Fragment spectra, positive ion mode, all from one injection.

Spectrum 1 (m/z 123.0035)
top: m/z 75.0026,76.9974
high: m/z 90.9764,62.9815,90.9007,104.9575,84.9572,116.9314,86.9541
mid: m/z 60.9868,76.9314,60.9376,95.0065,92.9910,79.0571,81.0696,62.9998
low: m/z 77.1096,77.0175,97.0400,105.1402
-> Mass differences fit CH4O to 90.9764, CH2O2 to 76.9974, C2H4O2 to 62.9815. No formula scored well. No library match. RT 1489 s.

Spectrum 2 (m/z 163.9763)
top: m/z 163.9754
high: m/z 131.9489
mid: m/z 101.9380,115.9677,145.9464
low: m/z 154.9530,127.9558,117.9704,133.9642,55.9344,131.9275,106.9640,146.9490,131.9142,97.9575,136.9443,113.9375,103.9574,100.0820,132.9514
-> Reads as inorganic or metal-containing ion. Confidence 0.80. RT 1455 s.

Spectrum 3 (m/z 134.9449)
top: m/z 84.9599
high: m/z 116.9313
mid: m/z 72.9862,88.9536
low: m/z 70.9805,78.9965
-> Reads as inorganic or metal-containing ion. Confidence 0.80. RT 1470 s.

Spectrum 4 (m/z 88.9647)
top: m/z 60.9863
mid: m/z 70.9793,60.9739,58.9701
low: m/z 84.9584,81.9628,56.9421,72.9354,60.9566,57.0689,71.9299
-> Reads as inorganic or metal-containing ion. Confidence 0.80. RT 1487 s.

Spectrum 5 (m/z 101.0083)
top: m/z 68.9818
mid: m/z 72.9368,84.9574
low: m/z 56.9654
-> Reads as inorganic or metal-containing ion. Confidence 0.80. RT 1472 s.

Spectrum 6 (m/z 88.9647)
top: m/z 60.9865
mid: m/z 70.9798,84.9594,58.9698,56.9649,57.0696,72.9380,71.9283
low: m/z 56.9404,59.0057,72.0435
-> Reads as inorganic or metal-containing ion. Confidence 0.80. RT 1464 s.

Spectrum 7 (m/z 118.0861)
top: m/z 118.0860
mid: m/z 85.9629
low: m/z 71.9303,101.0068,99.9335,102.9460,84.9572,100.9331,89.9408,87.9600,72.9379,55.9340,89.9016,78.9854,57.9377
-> The ion is C5H12NO2+. A better scan would help confirm this. RT 1453 s.

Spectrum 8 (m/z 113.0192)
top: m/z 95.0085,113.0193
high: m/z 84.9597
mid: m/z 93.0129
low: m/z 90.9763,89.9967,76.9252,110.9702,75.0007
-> Mass differences fit H2O to 95.0085, HF to 93.0129. No formula scored well. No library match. RT 1464 s.

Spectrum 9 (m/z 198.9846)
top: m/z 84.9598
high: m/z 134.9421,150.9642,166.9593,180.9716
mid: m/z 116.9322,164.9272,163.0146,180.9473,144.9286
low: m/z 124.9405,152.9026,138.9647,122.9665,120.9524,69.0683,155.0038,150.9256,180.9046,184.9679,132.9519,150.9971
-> Reads as inorganic or metal-containing ion. Confidence 0.80. RT 1451 s.

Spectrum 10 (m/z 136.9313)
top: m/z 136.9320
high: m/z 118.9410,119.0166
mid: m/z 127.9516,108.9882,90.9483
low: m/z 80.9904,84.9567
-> Reads as inorganic or metal-containing ion. Confidence 0.80. RT 1485 s.

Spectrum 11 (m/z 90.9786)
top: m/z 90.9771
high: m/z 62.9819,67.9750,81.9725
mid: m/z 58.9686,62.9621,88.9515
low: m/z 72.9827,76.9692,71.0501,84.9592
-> Reads as inorganic or metal-containing ion. Confidence 0.80. RT 1457 s.

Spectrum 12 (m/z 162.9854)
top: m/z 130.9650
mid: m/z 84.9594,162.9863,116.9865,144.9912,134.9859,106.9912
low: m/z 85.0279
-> Reads as inorganic or metal-containing ion. Confidence 0.80. RT 1458 s.

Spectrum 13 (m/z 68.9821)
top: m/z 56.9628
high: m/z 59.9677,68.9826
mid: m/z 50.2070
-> Reads as inorganic or metal-containing ion. Confidence 0.80. RT 1452 s.

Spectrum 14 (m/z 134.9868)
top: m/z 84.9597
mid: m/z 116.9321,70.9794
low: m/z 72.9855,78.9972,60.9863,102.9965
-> Reads as inorganic or metal-containing ion. Confidence 0.80. RT 1448 s.

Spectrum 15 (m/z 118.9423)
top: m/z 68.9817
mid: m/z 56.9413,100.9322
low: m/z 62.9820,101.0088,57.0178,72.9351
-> Reads as inorganic or metal-containing ion. Confidence 0.80. RT 1459 s.

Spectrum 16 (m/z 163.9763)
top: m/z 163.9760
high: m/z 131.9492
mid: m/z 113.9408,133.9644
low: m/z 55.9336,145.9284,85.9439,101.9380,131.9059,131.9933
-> Reads as inorganic or metal-containing ion. Confidence 0.80. RT 1486 s.

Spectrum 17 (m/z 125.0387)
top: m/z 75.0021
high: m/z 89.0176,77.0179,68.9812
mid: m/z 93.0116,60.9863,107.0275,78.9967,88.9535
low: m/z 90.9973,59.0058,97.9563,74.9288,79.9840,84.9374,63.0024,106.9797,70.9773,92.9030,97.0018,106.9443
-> Reads as aluminium adduct ion (AlC2H10O4+). Confidence 0.68. RT 1496 s.

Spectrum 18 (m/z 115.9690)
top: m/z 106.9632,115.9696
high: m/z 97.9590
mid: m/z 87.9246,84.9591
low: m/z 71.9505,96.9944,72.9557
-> Reads as inorganic or metal-containing ion. Confidence 0.80. RT 1475 s.

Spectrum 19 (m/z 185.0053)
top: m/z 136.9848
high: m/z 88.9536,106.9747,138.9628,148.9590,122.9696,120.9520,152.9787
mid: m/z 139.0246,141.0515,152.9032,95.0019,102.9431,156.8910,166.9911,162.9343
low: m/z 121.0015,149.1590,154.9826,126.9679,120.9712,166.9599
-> Reads as inorganic or metal-containing ion. A better scan would help confirm this. Confidence 0.78. RT 1495 s.

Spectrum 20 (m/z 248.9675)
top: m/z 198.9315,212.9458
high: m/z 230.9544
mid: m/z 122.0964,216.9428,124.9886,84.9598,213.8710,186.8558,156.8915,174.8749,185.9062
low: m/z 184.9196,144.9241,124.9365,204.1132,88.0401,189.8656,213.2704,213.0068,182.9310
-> Reads as inorganic or metal-containing ion. Confidence 0.80. RT 1497 s.

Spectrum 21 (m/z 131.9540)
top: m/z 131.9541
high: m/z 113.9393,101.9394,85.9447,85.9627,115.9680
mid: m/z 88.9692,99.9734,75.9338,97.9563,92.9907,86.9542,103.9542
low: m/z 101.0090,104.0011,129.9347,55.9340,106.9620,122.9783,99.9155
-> Reads as inorganic or metal-containing ion. A better scan would help confirm this. Confidence 0.56. RT 1477 s.

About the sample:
Acquired on: 6545 Q-TOF LC/MS
Run type: pooled QC
Project: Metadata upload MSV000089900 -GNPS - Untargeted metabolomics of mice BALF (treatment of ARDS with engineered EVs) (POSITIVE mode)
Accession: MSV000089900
